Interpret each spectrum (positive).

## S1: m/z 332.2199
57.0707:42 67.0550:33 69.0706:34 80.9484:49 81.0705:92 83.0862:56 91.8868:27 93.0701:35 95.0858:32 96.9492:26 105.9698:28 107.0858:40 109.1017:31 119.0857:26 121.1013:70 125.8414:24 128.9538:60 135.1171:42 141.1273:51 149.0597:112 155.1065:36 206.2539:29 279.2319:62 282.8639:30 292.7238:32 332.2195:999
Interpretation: Tentative composition C18H31NNaO3+. A better scan would help confirm this. RT = 4.9 min.
Peaks:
  332.2195: precursor
  279.2319: C18H31O2+ (loss of NNaO)
  155.1065: C9H15O2+
  149.0597: C9H9O2+
  141.1273: C9H17O+
  135.1171: C10H15+
  121.1013: C9H13+
  119.0857: C9H11+
  109.1017: C8H13+
  107.0858: C8H11+
  95.0858: C7H11+
  93.0701: C7H9+
  83.0862: C6H11+
  81.0705: C6H9+
  69.0706: C5H9+
  67.0550: C5H7+
  57.0707: C4H9+

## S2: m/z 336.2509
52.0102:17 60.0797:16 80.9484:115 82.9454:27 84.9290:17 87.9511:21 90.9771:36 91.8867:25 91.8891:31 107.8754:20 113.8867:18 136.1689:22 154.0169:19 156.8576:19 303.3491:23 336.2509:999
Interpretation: Tentative composition C18H35NNaO3+. A better scan would help confirm this. RT = 4.9 min

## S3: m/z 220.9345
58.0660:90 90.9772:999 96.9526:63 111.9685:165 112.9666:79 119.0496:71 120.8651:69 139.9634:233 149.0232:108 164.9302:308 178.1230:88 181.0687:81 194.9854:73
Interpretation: Likely inorganic or metal-containing ion. RT = 4.9 min

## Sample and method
Organism: Homo sapiens
Instrument: Q Exactive
Study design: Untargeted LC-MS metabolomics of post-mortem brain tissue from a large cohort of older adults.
This injection: material: brain tissue
Study: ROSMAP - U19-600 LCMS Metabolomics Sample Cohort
